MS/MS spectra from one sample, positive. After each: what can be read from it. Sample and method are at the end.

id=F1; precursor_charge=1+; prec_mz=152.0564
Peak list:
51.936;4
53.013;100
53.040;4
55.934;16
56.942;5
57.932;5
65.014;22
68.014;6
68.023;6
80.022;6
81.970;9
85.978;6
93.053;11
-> Ion formula C5H6N5O+; adduct and structure open. A better scan would help confirm this. RT = 27 s.
Annotated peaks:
  53.013 C2HN2+ (loss of C3H5N3O)
  65.014 C3HN2+ (loss of C2H5N3O)
  68.014 C3H2NO+ (loss of C2H4N4)

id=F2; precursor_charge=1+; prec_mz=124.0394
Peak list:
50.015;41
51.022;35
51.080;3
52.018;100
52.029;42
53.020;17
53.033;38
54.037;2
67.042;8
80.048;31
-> [M+H]+ of C6H5NO2; best candidate, uncertain: nicotinic acid, O=C(O)c1cccnc1. RT = 30 s.
Candidates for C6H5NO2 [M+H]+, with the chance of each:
  nicotinic acid, O=C(O)c1cccnc1 (0.62)
  Isonicotinic acid, O=C(O)c1ccncc1 (0.08)
  not listed (0.30)
Annotated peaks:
  51.022 C4H3+ (loss of C2H3NO2)
  52.018 C3H2N+ (loss of C3H4O2)
  80.048 C5H6N+ (loss of CO2)

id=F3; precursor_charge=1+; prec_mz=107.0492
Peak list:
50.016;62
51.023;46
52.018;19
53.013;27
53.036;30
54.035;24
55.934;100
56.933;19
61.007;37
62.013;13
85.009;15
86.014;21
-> Ion formula C7H7O+; adduct and structure open. A better scan would help confirm this. Much of the strong signal is not assigned to this ion. RT = 39 s

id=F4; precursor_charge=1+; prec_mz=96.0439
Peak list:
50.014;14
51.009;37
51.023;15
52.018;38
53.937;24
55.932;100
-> Ion formula probably C5H6NO+. Much of the strong signal is not assigned to this ion. RT = 39 s

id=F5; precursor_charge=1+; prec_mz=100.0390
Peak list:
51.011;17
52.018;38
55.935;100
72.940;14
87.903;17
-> Ion formula probably C4H6NO2+. Much of the strong signal is not assigned to this ion. RT = 39 s

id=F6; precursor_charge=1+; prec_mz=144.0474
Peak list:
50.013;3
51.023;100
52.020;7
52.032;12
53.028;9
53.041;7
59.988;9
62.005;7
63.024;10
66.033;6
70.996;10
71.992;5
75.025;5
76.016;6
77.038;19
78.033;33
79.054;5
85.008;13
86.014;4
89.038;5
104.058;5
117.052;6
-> Ion formula probably C6H10NOS+. RT = 40 s.
Annotated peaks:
  51.023 C4H3+ (loss of C2H7NOS)
  62.005 CH4NS+ (loss of C5H6O)
  63.024 C5H3+ (loss of CH7NOS)
  66.033 C4H4N+ (loss of C2H6OS)
  70.996 C3H3S+ (loss of C3H7NO)
  75.025 C3H7S+ (loss of C3H3NO)
  77.038 C6H5+ (loss of H5NOS)
  78.033 C5H4N+ (loss of CH6OS)
  79.054 C6H7+ (loss of H3NOS)

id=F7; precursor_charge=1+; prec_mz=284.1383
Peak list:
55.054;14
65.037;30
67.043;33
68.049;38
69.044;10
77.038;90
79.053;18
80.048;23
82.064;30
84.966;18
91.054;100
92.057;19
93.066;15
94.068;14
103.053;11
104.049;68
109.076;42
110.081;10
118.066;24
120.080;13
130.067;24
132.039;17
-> C16H18N3O2+; most likely C16H17N3O2 as [M+H]+. No structure assigned. RT = 45 s.
Annotated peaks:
  55.054 C4H7+
  65.037 C5H5+
  68.049 C4H6N+
  77.038 C6H5+
  79.053 C6H7+
  80.048 C5H6N+
  82.064 C5H8N+
  91.054 C7H7+
  93.066 C2H9N2O2+
  103.053 C8H7+
  104.049 C7H6N+
  109.076 C6H9N2+
  118.066 C8H8N+
  120.080 C8H10N+

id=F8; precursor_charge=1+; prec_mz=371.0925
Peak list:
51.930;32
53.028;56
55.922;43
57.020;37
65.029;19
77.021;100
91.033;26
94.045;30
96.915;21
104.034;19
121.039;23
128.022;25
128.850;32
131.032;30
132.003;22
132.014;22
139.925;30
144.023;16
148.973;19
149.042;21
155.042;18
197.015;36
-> By mass alone: 104.034 C3H6NO3+. RT = 46 s

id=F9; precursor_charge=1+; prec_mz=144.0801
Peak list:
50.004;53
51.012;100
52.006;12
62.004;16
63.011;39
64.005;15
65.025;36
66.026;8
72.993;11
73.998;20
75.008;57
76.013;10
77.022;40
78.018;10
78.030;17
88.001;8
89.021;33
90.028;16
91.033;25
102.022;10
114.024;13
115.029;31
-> Ion formula C10H10N+; adduct and structure open. A better scan would help confirm this. Much of the strong signal is not assigned to this ion. RT = 49 s

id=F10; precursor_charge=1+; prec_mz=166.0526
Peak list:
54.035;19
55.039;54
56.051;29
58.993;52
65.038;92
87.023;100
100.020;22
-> C5H12NO3S+; most likely C5H11NO3S as [M+H]+. No structure assigned. RT = 51 s

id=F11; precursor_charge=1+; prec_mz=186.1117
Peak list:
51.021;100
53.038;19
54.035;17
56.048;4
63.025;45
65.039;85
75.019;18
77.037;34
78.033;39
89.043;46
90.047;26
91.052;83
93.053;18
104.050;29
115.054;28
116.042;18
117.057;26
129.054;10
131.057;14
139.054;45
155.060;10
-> C9H16NO3+; most likely C9H15NO3 as [M+H]+. No structure assigned. RT = 52 s.
Annotated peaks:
  51.021 C4H3+
  53.038 C4H5+
  54.035 C3H4N+
  65.039 C5H5+
  77.037 C6H5+
  78.033 C5H4N+
  93.053 C3H9O3+ (loss of C6H7N)
  104.050 C7H6N+ (loss of C2H10O3)
  115.054 C9H7+ (loss of H9NO3)
  129.054 C6H9O3+ (loss of C3H7N)

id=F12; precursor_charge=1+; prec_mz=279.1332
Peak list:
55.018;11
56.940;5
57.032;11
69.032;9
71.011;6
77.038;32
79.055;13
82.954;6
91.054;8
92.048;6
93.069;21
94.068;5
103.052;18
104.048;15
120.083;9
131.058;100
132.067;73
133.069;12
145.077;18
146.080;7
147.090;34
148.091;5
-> [M+H]+ of C14H18N2O4, probably alpha-ribazole, Cc1cc2ncn(C3OC(CO)C(O)C3O)c2cc1C. Likely class: Nucleoside and nucleotide analogues. RT = 54 s.
Candidates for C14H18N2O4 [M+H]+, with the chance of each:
  alpha-ribazole, Cc1cc2ncn(C3OC(CO)C(O)C3O)c2cc1C (0.76)
  2-(5,6-dimethylbenzimidazol-1-yl)oxane-3,4,5-triol, Cc1cc2ncn(C3OCC(O)C(O)C3O)c2cc1C (0.04)
  not listed (0.20)
Annotated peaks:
  55.018 C3H3O+
  57.032 C3H5O+
  69.032 C4H5O+
  71.011 C3H3O2+
  77.038 C6H5+ phenyl
  79.055 C6H7+
  91.054 C7H7+
  92.048 C6H6N+
  93.069 C7H9+
  104.048 C7H6N+
  131.058 C8H7N2+
  145.077 C9H9N2+ (piece *n1cnc2cc(C)c(C)cc21)
  147.090 C9H11N2+ (piece *n1cnc2cc(C)c(C)cc21)

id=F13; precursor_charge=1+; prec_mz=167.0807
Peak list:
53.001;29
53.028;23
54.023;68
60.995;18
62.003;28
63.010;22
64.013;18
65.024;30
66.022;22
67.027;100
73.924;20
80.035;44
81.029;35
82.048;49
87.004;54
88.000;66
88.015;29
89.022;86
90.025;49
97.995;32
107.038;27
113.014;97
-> Ion formula probably C8H11N2O2+. Much of the strong signal is not assigned to this ion. RT = 57 s

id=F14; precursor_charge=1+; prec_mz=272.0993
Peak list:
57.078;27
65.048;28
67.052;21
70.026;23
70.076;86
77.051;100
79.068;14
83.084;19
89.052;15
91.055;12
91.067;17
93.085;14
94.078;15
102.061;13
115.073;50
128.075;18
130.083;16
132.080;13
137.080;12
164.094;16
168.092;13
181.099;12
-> By mass alone: 91.055 C7H7+, 83.084 C6H11+. Candidate ion formulas, none certain: C12H13F3N3O+ (score 0.13, explains 68%). RT = 60 s

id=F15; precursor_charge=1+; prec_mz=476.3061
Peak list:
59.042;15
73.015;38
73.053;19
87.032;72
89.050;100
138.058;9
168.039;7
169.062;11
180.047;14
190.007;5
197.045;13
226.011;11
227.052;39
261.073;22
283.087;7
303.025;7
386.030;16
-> Ion formula probably C20H46NO11+. A better scan would help confirm this. RT = 63 s

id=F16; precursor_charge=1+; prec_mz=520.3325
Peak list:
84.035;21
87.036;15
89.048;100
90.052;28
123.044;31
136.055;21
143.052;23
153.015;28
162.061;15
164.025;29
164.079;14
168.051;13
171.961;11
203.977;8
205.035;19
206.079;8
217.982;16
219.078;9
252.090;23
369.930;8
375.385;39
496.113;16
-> Ion formula probably C22H50NO12+. A better scan would help confirm this. RT = 65 s

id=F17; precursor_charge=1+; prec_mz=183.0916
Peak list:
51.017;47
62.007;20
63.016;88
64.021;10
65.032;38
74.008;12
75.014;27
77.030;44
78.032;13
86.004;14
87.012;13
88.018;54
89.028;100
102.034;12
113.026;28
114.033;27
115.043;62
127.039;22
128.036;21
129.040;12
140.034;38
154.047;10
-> Ion formula probably C12H11N2+. A better scan would help confirm this. Much of the strong signal is not assigned to this ion. RT = 66 s

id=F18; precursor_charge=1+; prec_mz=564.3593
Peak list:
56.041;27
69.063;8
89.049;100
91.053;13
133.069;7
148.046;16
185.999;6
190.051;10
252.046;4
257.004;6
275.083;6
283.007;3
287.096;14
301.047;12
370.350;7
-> Ion formula C24H54NO13+; adduct and structure open. A better scan would help confirm this. Much of the strong signal is not assigned to this ion. RT = 67 s

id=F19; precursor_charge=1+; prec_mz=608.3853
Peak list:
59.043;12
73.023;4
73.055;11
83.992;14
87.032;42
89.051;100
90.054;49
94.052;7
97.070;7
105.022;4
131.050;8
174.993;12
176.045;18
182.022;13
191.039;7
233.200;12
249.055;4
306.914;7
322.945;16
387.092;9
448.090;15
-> Ion formula probably C26H58NO14+. A better scan would help confirm this. Much of the strong signal is not assigned to this ion. RT = 69 s

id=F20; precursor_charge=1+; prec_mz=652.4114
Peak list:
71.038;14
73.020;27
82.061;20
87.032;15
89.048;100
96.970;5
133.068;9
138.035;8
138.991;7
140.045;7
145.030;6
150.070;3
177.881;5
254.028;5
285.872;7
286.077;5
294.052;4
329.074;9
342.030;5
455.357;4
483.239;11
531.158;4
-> Ion formula probably C28H62NO15+. A better scan would help confirm this. RT = 69 s.
Annotated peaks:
  254.028 C10H8NO7+
  286.077 C8H16NO10+

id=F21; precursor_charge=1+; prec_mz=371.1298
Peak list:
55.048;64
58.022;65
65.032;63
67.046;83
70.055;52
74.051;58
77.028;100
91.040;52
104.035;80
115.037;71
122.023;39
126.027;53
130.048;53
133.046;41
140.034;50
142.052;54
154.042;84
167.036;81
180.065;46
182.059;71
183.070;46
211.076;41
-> Ion formula probably C16H20N4NaO5+. This ion alone may not settle the call. RT = 82 s.
Annotated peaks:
  91.040 C3H7O3+
  104.035 C3H6NO3+
  122.023 C6H4NO2+
  130.048 C3H9NNaO3+
  140.034 C6H6NO3+
  180.065 C9H10NO3+
  182.059 C12H8NO+
  211.076 C14H11O2+

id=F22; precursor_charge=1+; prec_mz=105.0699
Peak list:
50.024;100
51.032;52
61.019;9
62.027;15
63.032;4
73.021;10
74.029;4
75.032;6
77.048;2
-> Ion formula probably C8H9+. Much of the strong signal is not assigned to this ion. RT = 85 s

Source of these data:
Source: Antarctic bacteria
Mass spectrometer: Agilent QTOF
Sample metadata: treatment: sodium nitroprusside (SNP); medium: M2
Study: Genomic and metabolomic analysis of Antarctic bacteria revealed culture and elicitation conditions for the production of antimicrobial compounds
